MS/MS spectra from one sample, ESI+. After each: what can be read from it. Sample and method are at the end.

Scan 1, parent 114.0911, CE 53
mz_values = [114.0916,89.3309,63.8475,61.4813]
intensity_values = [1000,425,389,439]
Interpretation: Tentative composition C6H12NO+. This scan alone may not settle the call. The spectrum may be mixed. Observed at 31.5 min.

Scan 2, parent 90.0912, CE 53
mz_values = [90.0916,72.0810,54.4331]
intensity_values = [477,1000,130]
assignment = ["C4H12NO+ precursor","C4H10N+",""]
Interpretation: Likely Dimethylethanolamine, CN(C)CCO (C4H11NO, [M+H]+). Likely class: Organonitrogen compounds. This scan alone may not settle the call. The spectrum may be mixed. Observed at 31.6 min.
Ranked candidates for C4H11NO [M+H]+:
- 0.72 Dimethylethanolamine, CN(C)CCO
- 0.28 other

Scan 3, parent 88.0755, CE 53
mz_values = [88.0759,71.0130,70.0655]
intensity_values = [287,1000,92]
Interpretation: The ion is C4H10NO+. Some main peaks are unassigned, so the spectrum may be mixed. The spectrum may be mixed. Observed at 31.7 min.

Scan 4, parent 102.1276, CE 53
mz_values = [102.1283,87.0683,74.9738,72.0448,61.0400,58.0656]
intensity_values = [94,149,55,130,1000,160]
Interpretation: Ion C6H16N+, likely [M+H]+ of C6H15N; structure open. Some main peaks are unassigned, so the spectrum may be mixed. The spectrum may be mixed. Observed at 31.7 min.

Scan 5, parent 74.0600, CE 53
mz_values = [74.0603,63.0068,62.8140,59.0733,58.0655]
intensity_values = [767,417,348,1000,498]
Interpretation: Tentative composition C3H8NO+. The spectrum may be mixed. Observed at 31.5 min.

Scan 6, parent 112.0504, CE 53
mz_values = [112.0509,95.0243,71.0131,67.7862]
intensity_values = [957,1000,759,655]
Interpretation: Tentative composition C4H6N3O+. This scan alone may not settle the call. Observed at 31.5 min.

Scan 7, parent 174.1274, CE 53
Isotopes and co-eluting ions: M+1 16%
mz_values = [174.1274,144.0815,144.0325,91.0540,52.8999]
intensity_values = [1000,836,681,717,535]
assignment = ["C12H16N+ precursor","C10H10N+","","C7H7+",""]
Interpretation: Ion C12H16N+, likely [M+H]+ of C12H15N; structure open. Observed at 31.5 min.
Ranked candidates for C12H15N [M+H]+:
- 0.34 C#CCNC(C)Cc1ccccc1
- 0.03 CC=C(C)C=C1C=CC=CC1=NC
- 0.63 other

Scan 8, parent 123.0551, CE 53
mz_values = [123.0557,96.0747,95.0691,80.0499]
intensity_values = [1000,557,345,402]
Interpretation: Tentative composition C6H7N2O+. The spectrum may be mixed. Observed at 31.6 min.

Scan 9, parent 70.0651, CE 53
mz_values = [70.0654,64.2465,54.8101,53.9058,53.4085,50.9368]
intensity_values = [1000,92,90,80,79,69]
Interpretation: Tentative composition C4H8N+. May be an in-source fragment. Observed at 31.5 min.

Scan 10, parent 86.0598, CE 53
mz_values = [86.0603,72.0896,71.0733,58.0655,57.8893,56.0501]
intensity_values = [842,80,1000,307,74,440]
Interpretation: Ion C4H8NO+, likely [M+H]+ of C4H7NO; structure open. The spectrum may be mixed. Observed at 31.6 min.

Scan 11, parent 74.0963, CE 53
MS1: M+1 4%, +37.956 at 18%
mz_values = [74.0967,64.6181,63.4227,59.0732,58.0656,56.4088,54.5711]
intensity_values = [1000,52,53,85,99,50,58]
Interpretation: The ion is C4H12N+. Observed at 31.7 min.

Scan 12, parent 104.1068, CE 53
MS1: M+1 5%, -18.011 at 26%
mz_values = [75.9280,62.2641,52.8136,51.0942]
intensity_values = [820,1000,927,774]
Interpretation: The ion is C5H14NO+. This scan alone may not settle the call. Some main peaks are unassigned, so the spectrum may be mixed. Observed at 31.5 min.

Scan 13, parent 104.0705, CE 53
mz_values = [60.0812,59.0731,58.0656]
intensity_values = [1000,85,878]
assignment = ["C3H10N+","","C3H8N+"]
Interpretation: Ion C4H10NO2+, likely [M+H]+ of C4H9NO2; structure open. The spectrum may be mixed. Observed at 31.6 min.

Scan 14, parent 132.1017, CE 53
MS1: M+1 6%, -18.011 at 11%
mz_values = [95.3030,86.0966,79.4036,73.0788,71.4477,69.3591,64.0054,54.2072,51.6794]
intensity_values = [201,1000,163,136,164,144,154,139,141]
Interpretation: Ion C6H14NO2+, likely [M+H]+ of C6H13NO2; structure open. Some main peaks are unassigned, so the spectrum may be mixed. Observed at 31.7 min.

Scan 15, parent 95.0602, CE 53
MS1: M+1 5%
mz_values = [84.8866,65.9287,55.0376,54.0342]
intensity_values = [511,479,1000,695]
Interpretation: Tentative composition C5H7N2+. Some main peaks are unassigned, so the spectrum may be mixed. Observed at 31.7 min.

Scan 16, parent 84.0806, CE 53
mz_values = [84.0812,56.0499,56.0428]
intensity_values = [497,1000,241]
assignment = ["C5H10N+ precursor","C3H6N+",""]
Interpretation: The ion is C5H10N+. This scan alone may not settle the call. The spectrum may be mixed. Observed at 31.7 min.
Ranked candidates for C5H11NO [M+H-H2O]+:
- 0.22 Prolinol, OCC1CCCN1
- 0.78 other

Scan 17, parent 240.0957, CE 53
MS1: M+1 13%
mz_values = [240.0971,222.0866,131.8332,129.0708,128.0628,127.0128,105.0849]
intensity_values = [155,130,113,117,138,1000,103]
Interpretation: The ion is C13H17ClNO+. What was isolated is the M+2 isotope of that ion. Observed at 31.7 min.

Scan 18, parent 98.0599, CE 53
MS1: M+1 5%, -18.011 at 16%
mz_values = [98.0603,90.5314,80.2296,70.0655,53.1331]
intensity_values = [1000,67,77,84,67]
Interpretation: The ion is C5H8NO+. This scan alone may not settle the call. Observed at 31.5 min.

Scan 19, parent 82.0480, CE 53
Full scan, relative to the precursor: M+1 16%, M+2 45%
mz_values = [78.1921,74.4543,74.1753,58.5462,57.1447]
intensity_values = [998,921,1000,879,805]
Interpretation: The ion is C4H5N2+. What was isolated is the M+1 isotope of that ion. Observed at 31.5 min.

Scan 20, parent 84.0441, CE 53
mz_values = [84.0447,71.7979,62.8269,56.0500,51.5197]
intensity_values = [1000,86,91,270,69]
assignment = ["C4H6NO+ precursor","","","C3H6N+",""]
Interpretation: Ion C4H6NO+, likely [M+H]+ of C4H5NO; structure open. This scan alone may not settle the call. The spectrum may be mixed. Observed at 31.5 min.

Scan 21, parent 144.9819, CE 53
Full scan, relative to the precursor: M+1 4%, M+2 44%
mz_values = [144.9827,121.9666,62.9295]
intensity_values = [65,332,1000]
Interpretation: Likely inorganic or metal-containing ion. Observed at 31.5 min.

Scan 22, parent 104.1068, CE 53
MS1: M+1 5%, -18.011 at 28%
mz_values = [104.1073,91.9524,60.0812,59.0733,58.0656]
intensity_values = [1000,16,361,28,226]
assignment = ["C5H14NO+ precursor","","C3H10N+","","C3H8N+"]
Interpretation: Tentatively Choline, C[N+](C)(C)CCO or a related isomer (C5H14NO, [M]+). Likely class: Organonitrogen compounds. Observed at 31.6 min.
Ranked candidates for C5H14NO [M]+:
- 0.45 Choline, C[N+](C)(C)CCO
- 0.55 other

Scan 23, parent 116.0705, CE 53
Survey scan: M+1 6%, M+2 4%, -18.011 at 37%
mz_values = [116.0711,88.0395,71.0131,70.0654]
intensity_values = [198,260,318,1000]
assignment = ["C5H10NO2+ precursor","C3H6NO2+","C3H3O2+","C4H8N+"]
Interpretation: Tentatively Proline, O=C(O)C1CCCN1 (C5H9NO2, [M+H]+). Likely class: Carboxylic acids and derivatives. Observed at 31.6 min.
Ranked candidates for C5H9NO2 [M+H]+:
- 0.59 Proline, O=C(O)C1CCCN1
- 0.41 other

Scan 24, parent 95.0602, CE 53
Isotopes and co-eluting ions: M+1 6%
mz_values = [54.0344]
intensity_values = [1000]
assignment = ["C3H4N+"]
Interpretation: The ion is C5H7N2+. Observed at 31.6 min.

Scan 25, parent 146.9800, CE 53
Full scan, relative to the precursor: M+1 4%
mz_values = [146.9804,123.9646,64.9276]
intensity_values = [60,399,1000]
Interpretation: Likely inorganic or metal-containing ion. This scan alone may not settle the call. Observed at 31.8 min.

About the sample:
Source: Rattus norvegicus
Instrument: Thermo Q Exactive Orbitrap
Material: serum
Treatment: fluoxetine
Time: 3 weeks treatment
Health: chronic social isolation (depression model)
Dose: 15 mg/kg/day
This injection: group: Chronic social isolation
Dataset: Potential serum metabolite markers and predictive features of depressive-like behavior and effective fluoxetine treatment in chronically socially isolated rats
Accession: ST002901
